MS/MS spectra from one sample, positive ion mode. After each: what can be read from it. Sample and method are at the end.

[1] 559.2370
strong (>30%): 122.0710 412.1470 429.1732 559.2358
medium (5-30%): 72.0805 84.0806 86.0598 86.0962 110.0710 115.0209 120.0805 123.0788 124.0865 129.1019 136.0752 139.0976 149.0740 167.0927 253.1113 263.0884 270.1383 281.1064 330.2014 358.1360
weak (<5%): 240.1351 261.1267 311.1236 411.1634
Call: Likely formula C23H38N6O6S2 ([M+H]+, ion C23H39N6O6S2+). Retention 3.2 min.
Peak formulas, by exact mass: 72.0805 C4H10N+ | 84.0806 C5H10N+ | 86.0598 C4H8NO+ | 86.0962 C5H12N+ | 110.0710 C5H8N3+ | 115.0209 C5H7OS+ | 120.0805 C8H10N+ | 122.0710 C6H8N3+ | 124.0865 C6H10N3+ | 129.1019 C6H13N2O+ | 136.0752 C8H10NO+ | 139.0976 C6H11N4+ | 149.0740 C5H13N2OS+ | 167.0927 C7H11N4O+ | 240.1351 C11H18N3O3+ | 270.1383 C11H20N5OS+ | 311.1236 C14H19N2O6+ | 412.1470 C17H26N5O3S2+ | 429.1732 C17H29N6O3S2+ | 559.2358 precursor
Ranked candidates for C23H38N6O6S2 [M+H]+: CC(=C(CCO)SSCCNC(=O)CCNC(=O)C(O)C(C)(C)CO)N(C=O)Cc1cnc(C)nc1N (in silico) 0.10 | something else 0.90

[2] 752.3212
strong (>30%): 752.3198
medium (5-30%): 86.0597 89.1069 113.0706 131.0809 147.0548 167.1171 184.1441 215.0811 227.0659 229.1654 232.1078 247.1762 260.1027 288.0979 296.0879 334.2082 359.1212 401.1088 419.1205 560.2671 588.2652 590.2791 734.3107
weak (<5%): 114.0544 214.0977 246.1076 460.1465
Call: Precursor loses H2O to 734.3107. Small ions: 113.0706 C5H9N2O+, 89.1069 C4H13N2+, 86.0597 C4H8NO+. Formula candidates: C30H50N5O17+, score 0.15. Retention 3.1 min.

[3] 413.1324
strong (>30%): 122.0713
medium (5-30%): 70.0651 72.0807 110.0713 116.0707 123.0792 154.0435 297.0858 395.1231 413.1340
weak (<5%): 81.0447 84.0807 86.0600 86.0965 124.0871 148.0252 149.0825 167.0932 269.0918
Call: Small ions: 122.0713 C6H8N3+, 116.0707 C5H10NO2+, 110.0713 C5H8N3+, 72.0807 C4H10N+, 70.0651 C4H8N+. Formula candidates: C17H25N4O4S2+, score 0.16. Retention 3.1 min.

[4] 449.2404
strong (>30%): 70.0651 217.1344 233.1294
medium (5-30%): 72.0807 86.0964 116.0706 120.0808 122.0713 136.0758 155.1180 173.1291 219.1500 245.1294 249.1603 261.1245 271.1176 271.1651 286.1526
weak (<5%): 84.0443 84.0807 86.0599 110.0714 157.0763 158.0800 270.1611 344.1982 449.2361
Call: Likely formula C22H32N4O6 ([M+H]+, ion C22H33N4O6+). Class: Polypeptides. Retention 3.1 min.
Peak formulas, by exact mass: 70.0651 C4H8N+ | 72.0807 C4H10N+ | 86.0964 C5H12N+ | 110.0714 C5H8N3+ | 116.0706 C5H10NO2+ | 120.0808 C8H10N+ | 122.0713 C6H8N3+ | 136.0758 C8H10NO+ | 155.1180 C8H15N2O+ | 157.0763 C10H9N2+ | 173.1291 C8H17N2O2+ | 217.1344 C13H17N2O+ | 219.1500 C13H19N2O+ | 233.1294 C13H17N2O2+ | 245.1294 C14H17N2O2+ | 249.1603 C14H21N2O2+ | 261.1245 C14H17N2O3+ | 270.1611 C16H20N3O+ | 271.1176 C13H19O6+ | 271.1651 C13H23N2O4+ | 449.2361 precursor

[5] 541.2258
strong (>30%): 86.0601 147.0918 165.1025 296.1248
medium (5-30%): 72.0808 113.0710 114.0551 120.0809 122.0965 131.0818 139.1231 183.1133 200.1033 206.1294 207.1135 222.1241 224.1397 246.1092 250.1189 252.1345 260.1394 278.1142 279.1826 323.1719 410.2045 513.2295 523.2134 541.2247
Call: Ion formula probably C23H37N6O5S2+. This ion alone may not settle the call. Retention 3.1 min.
Peak formulas, by exact mass: 72.0808 C4H10N+ | 86.0601 C4H8NO+ | 113.0710 C5H9N2O+ | 114.0551 C5H8NO2+ | 120.0809 C8H10N+ | 122.0965 C8H12N+ | 131.0818 C5H11N2O2+ | 139.1231 C8H15N2+ | 147.0918 C9H11N2+ | 165.1025 C9H13N2O+ | 183.1133 C9H15N2O2+ | 200.1033 C8H14N3O3+ | 206.1294 C11H16N3O+ | 207.1135 C11H15N2O2+ | 222.1241 C11H16N3O2+ | 224.1397 C11H18N3O2+ | 250.1189 C12H16N3O3+ | 252.1345 C12H18N3O3+ | 260.1394 C14H18N3O2+ | 278.1142 C13H16N3O4+ | 279.1826 C14H23N4O2+ | 541.2247 precursor

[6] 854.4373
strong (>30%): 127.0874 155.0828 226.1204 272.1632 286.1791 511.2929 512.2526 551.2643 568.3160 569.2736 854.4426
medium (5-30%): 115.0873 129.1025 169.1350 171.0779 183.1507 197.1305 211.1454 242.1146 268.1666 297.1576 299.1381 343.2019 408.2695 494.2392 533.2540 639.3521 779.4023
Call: Precursor loses C2H5NO2 to 779.4023. Small ions: 129.1025 C6H13N2O+. Retention 3.1 min.

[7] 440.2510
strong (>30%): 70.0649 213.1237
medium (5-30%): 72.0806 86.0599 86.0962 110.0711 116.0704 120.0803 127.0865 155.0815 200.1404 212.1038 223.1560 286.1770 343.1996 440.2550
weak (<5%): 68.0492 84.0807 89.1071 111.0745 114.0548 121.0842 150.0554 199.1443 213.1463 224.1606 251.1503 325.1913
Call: Likely formula C20H33N5O6 ([M+H]+, ion C20H34N5O6+). Retention 3.2 min.
Peak formulas, by exact mass: 68.0492 C4H6N+ | 70.0649 C4H8N+ | 72.0806 C4H10N+ | 86.0599 C4H8NO+ | 86.0962 C5H12N+ | 89.1071 C4H13N2+ | 110.0711 C5H8N3+ | 116.0704 C5H10NO2+ | 120.0803 C8H10N+ | 127.0865 C6H11N2O+ | 155.0815 C7H11N2O2+ | 212.1038 C9H14N3O3+ | 213.1237 C10H17N2O3+ | 223.1560 C11H19N4O+ | 286.1770 C13H24N3O4+ | 440.2550 precursor
Ranked candidates for C20H33N5O6 [M+H]+: CCC(C)C(NC(=O)C(N)CC(N)=O)C(=O)N1CCCC1C(=O)N1CCCC1C(=O)O (in silico) 0.15 | something else 0.85

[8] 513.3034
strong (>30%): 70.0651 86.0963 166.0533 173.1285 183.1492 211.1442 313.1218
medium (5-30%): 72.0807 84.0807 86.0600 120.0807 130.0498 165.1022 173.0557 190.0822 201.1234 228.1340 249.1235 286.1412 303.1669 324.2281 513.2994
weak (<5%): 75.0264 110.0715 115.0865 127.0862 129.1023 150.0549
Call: Ion formula probably C23H41N6O7+. This spectrum alone may not be enough to confirm it. Retention 3.1 min.
Peak formulas, by exact mass: 70.0651 C4H8N+ | 72.0807 C4H10N+ | 84.0807 C5H10N+ | 86.0600 C4H8NO+ | 86.0963 C5H12N+ | 115.0865 C5H11N2O+ | 120.0807 C8H10N+ | 130.0498 C5H8NO3+ | 165.1022 C9H13N2O+ | 166.0533 C11H6N2+• | 173.0557 C6H9N2O4+ | 173.1285 C8H17N2O2+ | 183.1492 C10H19N2O+ | 190.0822 C6H12N3O4+ | 201.1234 C9H17N2O3+ | 211.1442 C11H19N2O2+ | 228.1340 C10H18N3O3+ | 249.1235 C13H17N2O3+ | 303.1669 C12H23N4O5+ | 324.2281 C17H30N3O3+ | 513.2994 precursor

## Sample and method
Organism or sample type: Burkholderia
Instrument: Orbitrap ID-X
Extract: XAD resin
Genotype: empty vector control
Method: Orbitrap ID-X LC-MS/MS
Data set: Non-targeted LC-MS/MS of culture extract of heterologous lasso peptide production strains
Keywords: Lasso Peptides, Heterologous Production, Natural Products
